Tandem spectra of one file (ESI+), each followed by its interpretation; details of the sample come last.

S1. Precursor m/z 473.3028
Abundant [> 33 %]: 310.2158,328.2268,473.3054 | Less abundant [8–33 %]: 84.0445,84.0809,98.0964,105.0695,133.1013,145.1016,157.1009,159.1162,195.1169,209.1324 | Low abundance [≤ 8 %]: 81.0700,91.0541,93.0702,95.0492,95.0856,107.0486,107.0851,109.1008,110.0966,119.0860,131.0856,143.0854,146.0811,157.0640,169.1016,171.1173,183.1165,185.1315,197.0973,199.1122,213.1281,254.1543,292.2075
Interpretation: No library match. Candidate ion formulas, none certain: C27H41N2O5+, score 0.11. Fragments with one fitting formula: 169.1016 C13H13+, 159.1162 C12H15+, 157.1009 C12H13+, 146.0811 C6H12NO3+, 145.1016 C11H13+, 143.0854 C11H11+, 133.1013 C10H13+, 131.0856 C10H11+, 119.0860 C9H11+, 110.0966 C7H12N+, 109.1008 C8H13+, 107.0851 C8H11+, 105.0695 C8H9+, 98.0964 C6H12N+, 95.0856 C7H11+, 93.0702 C7H9+, 84.0809 C5H10N+, 84.0445 C4H6NO+, 81.0700 C6H9+. Elutes at 218 s.

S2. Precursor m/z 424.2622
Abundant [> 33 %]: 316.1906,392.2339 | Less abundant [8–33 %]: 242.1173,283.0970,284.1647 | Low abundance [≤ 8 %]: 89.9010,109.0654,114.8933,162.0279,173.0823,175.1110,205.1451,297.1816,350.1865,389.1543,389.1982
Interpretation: Ion C25H34N3O3+, likely [M+H]+ of C25H33N3O3; structure open. Confidence 0.82. Elutes at 197 s.
Annotated peaks: 242.1173 C15H16NO2+ loss of C10H18N2O; 283.0970 C15H13N3O3+•; 284.1647 C18H22NO2+ loss of C7H12N2O; 316.1906 C19H26NO3+ loss of C6H8N2; 392.2339 C24H30N3O2+ loss of CH4O

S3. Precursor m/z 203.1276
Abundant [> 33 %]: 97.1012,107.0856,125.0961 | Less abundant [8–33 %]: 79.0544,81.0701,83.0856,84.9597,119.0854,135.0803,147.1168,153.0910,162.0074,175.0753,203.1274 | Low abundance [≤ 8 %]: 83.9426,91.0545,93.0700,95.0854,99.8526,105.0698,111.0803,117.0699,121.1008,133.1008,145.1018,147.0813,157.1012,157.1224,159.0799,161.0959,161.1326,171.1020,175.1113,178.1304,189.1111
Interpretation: Tentatively COC(=O)CCCCCCCC(=O)O (C10H18O4, [M+H]+). Confidence 0.63. Elutes at 213 s.
Structure candidates for C10H18O4 [M+H]+, most likely first: 63% COC(=O)CCCCCCCC(=O)O; 9% Sebacic acid, O=C(O)CCCCCCCCC(=O)O; 28% none of these
Annotated peaks: 79.0544 C6H7+ loss of C4H12O4; 81.0701 C6H9+ loss of C4H10O4; 83.0856 C6H11+ loss of C4H8O4; 93.0700 C7H9+ loss of C3H10O4; 97.1012 C7H13+ loss of C3H6O4; 105.0698 C8H9+ loss of C2H10O4; 107.0856 C8H11+ loss of C2H8O4; 119.0854 C9H11+ loss of CH8O4; 125.0961 C8H13O+ loss of C2H6O3; 135.0803 C9H11O+ loss of CH8O3; 153.0910 C9H13O2+ loss of CH6O2; 157.1224 C9H17O2+ loss of CH2O2; 203.1274 C10H19O4+ (precursor)

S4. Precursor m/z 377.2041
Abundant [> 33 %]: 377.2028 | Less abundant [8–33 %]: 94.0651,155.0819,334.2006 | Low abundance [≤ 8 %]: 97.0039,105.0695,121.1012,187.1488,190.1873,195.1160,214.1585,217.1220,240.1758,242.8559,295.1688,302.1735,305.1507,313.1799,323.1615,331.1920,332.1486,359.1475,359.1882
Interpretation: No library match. Formula: undetermined. Precursor loses C2H5NO2 to 302.1735. Fragments with one fitting formula: 105.0695 C8H9+, 94.0651 C6H8N+. Elutes at 185 s.

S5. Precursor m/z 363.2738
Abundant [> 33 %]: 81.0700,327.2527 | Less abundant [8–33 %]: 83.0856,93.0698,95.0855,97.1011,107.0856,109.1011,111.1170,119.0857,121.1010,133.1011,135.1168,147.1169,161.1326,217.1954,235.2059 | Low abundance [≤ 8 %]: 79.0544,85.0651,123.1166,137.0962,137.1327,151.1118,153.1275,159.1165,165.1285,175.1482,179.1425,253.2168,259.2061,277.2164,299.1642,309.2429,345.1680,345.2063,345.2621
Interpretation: Probably MG 16:0;O2, C19H38O6, as [M+H]+. Confidence 0.73. Elutes at 219 s.
Annotated peaks: 79.0544 C6H7+; 81.0700 C6H9+; 83.0856 C6H11+; 85.0651 C5H9O+; 93.0698 C7H9+; 95.0855 C7H11+; 97.1011 C7H13+; 107.0856 C8H11+; 109.1011 C8H13+; 111.1170 C8H15+; 119.0857 C9H11+; 123.1166 C9H15+; 133.1011 C10H13+; 135.1168 C10H15+; 137.0962 C9H13O+; 137.1327 C10H17+; 147.1169 C11H15+; 151.1118 C10H15O+; 153.1275 C10H17O+; 161.1326 C12H17+; 175.1482 C13H19+ loss of C6H20O6; 217.1954 C16H25+ loss of C3H14O6; 235.2059 C16H27O+ loss of C3H12O5; 253.2168 C16H29O2+ loss of C3H10O4; 277.2164 C18H29O2+ loss of CH10O4; 309.2429 C19H33O3+ loss of 3 H2O; 327.2527 C19H35O4+ loss of 2 H2O; 345.2621 C19H37O5+ loss of H2O

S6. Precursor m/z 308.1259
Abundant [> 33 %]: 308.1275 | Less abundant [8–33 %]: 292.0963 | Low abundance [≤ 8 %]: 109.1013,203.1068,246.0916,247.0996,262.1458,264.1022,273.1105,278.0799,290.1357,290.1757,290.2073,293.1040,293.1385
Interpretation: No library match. Candidate ion formulas, none certain: C19H18NO3+, score 0.28. Elutes at 166 s.

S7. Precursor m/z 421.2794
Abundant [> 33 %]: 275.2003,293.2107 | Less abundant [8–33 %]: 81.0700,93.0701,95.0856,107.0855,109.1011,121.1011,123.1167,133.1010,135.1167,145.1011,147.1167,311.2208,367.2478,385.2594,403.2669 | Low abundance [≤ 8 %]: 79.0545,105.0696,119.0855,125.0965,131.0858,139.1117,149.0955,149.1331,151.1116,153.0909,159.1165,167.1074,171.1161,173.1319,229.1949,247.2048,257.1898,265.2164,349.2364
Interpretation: A weak lead: MG 18:1;O4, C21H40O8, [M+H]+. Confidence 0.71. Elutes at 208 s.
Annotated peaks: 79.0545 C6H7+; 81.0700 C6H9+; 93.0701 C7H9+; 95.0856 C7H11+; 105.0696 C8H9+; 107.0855 C8H11+; 109.1011 C8H13+; 119.0855 C9H11+; 123.1167 C9H15+; 131.0858 C10H11+; 133.1010 C10H13+; 135.1167 C10H15+; 139.1117 C9H15O+; 145.1011 C11H13+; 147.1167 C11H15+; 149.0955 C10H13O+; 153.0909 C9H13O2+; 159.1165 C12H15+; 171.1161 C13H15+; 173.1319 C13H17+; 229.1949 C17H25+ loss of C4H16O8; 257.1898 C18H25O+ loss of C3H16O7; 275.2003 C18H27O2+ loss of C3H14O6; 293.2107 C18H29O3+ loss of C3H12O5; 311.2208 C18H31O4+ loss of C3H10O4; 349.2364 C21H33O4+ loss of H8O4; 367.2478 C21H35O5+ loss of 3 H2O; 385.2594 C21H37O6+ loss of 2 H2O; 403.2669 C21H39O7+ loss of H2O

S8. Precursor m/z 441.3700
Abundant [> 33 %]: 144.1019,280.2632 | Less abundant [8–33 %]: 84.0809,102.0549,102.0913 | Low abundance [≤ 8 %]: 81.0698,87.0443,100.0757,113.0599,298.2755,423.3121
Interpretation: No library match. Candidate ion formulas, none certain: C25H49N2O4+, score 0.50. Fragments with one fitting formula: 102.0549 C4H8NO2+, 84.0809 C5H10N+. Elutes at 216 s.

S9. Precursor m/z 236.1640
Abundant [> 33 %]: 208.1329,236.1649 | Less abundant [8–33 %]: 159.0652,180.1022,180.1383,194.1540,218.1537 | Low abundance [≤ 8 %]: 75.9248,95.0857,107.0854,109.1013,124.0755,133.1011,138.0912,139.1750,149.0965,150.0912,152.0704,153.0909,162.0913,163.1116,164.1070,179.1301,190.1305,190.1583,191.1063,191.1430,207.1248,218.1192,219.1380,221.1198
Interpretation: Ion C14H22NO2+, likely [M+H]+ of C14H21NO2; structure open. Confidence 0.79. Elutes at 219 s.
Annotated peaks: 124.0755 C7H10NO+ loss of C7H12O; 138.0912 C8H12NO+ loss of C6H10O; 153.0909 C9H13O2+ loss of C5H9N; 162.0913 C10H12NO+ loss of C4H10O; 163.1116 C11H15O+ loss of C3H7NO; 180.1022 C10H14NO2+ loss of C4H8; 180.1383 C11H18NO+ loss of C3H4O; 190.1583 C13H20N+ loss of CH2O2; 191.1063 C12H15O2+ loss of C2H7N; 194.1540 C12H20NO+ loss of C2H2O; 208.1329 C12H18NO2+ loss of C2H4; 218.1537 C14H20NO+ loss of H2O; 236.1649 C14H22NO2+ (precursor)

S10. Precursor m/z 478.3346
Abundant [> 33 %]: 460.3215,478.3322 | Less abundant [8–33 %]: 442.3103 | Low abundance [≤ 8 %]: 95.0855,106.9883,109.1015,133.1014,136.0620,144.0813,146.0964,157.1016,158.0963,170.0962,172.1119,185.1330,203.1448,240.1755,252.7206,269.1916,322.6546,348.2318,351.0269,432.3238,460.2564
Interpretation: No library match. Candidate ion formulas, none certain: C31H44NO3+, score 0.68. If C31H44NO3+: main product ions: 460.3215 C31H42NO2+, 442.3103 C31H40NO+, 348.2318 C24H30NO+, 240.1755 C17H22N+, 172.1119 C12H14N+, 146.0964 C10H12N+, 95.0855 C7H11+. Elutes at 222 s.

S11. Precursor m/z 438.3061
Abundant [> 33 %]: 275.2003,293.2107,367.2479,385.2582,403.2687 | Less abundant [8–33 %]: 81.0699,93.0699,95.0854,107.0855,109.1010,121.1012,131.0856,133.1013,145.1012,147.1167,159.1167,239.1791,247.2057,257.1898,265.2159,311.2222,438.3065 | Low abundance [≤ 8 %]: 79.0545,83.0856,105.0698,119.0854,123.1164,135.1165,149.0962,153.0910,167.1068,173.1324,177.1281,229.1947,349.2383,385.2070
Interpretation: Ion formula probably C21H44NO8+. This ion alone may not settle the call. Confidence 0.84. Elutes at 207 s.
Annotated peaks: 81.0699 C6H9+; 83.0856 C6H11+; 93.0699 C7H9+; 95.0854 C7H11+; 107.0855 C8H11+; 109.1010 C8H13+; 131.0856 C10H11+; 133.1013 C10H13+; 135.1165 C10H15+; 145.1012 C11H13+; 147.1167 C11H15+; 149.0962 C10H13O+; 153.0910 C9H13O2+; 159.1167 C12H15+; 167.1068 C10H15O2+; 173.1324 C13H17+; 177.1281 C12H17O+; 229.1947 C17H25+; 239.1791 C18H23+ loss of C3H21NO8; 275.2003 C18H27O2+ loss of C3H17NO6; 293.2107 C18H29O3+ loss of C3H15NO5; 311.2222 C18H31O4+ loss of C3H13NO4; 349.2383 C21H33O4+ loss of H11NO4; 367.2479 C21H35O5+ loss of H9NO3; 385.2582 C21H37O6+ loss of 2 H2O + NH3; 403.2687 C21H39O7+ loss of H2O + NH3; 438.3065 C21H44NO8+ (precursor)

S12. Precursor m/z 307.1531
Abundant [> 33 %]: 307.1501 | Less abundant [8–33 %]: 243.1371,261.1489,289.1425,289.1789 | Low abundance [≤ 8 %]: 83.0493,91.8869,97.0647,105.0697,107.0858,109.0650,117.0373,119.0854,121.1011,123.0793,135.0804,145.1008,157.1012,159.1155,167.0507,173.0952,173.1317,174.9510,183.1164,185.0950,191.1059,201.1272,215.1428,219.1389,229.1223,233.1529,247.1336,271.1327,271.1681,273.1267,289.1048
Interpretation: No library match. Formula: undetermined. Precursor loses H2O to 289.1425, 2 H2O to 271.1327, CH2O2 to 261.1489, CH2O2 + H2O to 243.1371. Fragments with one fitting formula: 157.1012 C12H13+, 145.1008 C11H13+, 119.0854 C9H11+, 107.0858 C8H11+, 105.0697 C8H9+. Elutes at 176 s.

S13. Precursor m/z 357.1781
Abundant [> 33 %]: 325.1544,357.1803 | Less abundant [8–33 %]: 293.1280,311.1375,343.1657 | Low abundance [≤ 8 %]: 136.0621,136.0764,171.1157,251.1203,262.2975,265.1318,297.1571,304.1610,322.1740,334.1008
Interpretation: Ion C20H25N2O4+, likely [M+H]+ of C20H24N2O4; structure open. Confidence 0.78. Elutes at 189 s.
Structure candidates for C20H24N2O4 [M+H]+, most likely first: 25% COC(=O)c1cncc(CCC(C)c2cncc(C(=O)OC)c2C)c1C; 75% none of these
Annotated peaks: 293.1280 C18H17N2O2+ loss of C2H8O2; 311.1375 C18H19N2O3+ loss of C2H6O; 325.1544 C19H21N2O3+ loss of CH4O; 343.1657 C19H23N2O4+ loss of CH2; 357.1803 C20H25N2O4+ (precursor)

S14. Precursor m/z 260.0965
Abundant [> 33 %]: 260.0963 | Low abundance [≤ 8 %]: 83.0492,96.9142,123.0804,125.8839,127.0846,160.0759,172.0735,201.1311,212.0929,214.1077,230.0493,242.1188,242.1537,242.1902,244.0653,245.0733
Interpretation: Ion C12H14N5S+, likely [M+H]+ of C12H13N5S; structure open. Confidence 0.75. Elutes at 190 s.
Structure candidates for C12H13N5S [M+H]+, most likely first: 7% CSc1cc(-c2cnc(C=CC(C)=N)[nH]2)ncn1; 5% CSc1nc2[nH]c3c(c2c2ncnn12)CCCC3; 88% none of these
Annotated peaks: 172.0735 C9H8N4+•; 212.0929 C11H10N5+ loss of CH4S; 214.1077 C11H12N5+ loss of CH2S; 230.0493 C10H8N5S+ loss of C2H6; 244.0653 C11H10N5S+ loss of CH4; 245.0733 C11H11N5S+•; 260.0963 C12H14N5S+ (precursor)

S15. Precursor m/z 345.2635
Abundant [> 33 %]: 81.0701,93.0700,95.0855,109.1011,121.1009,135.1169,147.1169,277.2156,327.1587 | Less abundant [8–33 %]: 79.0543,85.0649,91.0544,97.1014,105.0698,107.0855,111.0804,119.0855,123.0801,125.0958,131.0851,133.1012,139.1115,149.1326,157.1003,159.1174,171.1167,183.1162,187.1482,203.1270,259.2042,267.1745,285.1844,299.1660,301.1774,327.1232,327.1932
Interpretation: A weak lead: FA 18:1;O3 methyl ester, C19H36O5, [M+H]+. Confidence 0.50. Elutes at 212 s.
Annotated peaks: 79.0543 C6H7+; 81.0701 C6H9+; 85.0649 C5H9O+; 91.0544 C7H7+; 93.0700 C7H9+; 95.0855 C7H11+; 97.1014 C7H13+; 105.0698 C8H9+; 107.0855 C8H11+; 109.1011 C8H13+; 111.0804 C7H11O+; 119.0855 C9H11+; 123.0801 C8H11O+; 125.0958 C8H13O+; 131.0851 C10H11+; 133.1012 C10H13+; 135.1169 C10H15+; 139.1115 C9H15O+; 147.1169 C11H15+ loss of C8H22O5; 149.1326 C11H17+ loss of C8H20O5; 157.1003 C12H13+ loss of C7H24O5; 159.1174 C12H15+ loss of C7H22O5; 171.1167 C13H15+ loss of C6H22O5; 183.1162 C14H15+ loss of C5H22O5; 187.1482 C14H19+ loss of C5H18O5; 203.1270 C10H19O4+ loss of C9H18O; 259.2042 C18H27O+ loss of CH10O4; 277.2156 C18H29O2+ loss of CH8O3

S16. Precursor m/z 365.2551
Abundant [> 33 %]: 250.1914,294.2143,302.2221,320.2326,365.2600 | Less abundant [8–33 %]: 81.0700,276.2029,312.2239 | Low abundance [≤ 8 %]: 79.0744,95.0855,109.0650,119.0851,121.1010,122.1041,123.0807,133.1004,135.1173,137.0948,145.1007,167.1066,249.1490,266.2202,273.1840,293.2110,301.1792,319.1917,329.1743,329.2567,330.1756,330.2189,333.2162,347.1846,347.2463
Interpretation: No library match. Formula: undetermined. Precursor loses CH3NO to 320.2326. Fragments with one fitting formula: 145.1007 C11H13+, 135.1173 C10H15+, 133.1004 C10H13+, 119.0851 C9H11+, 95.0855 C7H11+, 81.0700 C6H9+. Elutes at 218 s.

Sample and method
Listed for the study as a whole: Pseudomonas, Bacillus, Melon
MS platform: Q Exactive
Run details: material: soil; treatment: uninoculated control
Project: bacterized plants
Keywords: Bacterized plants
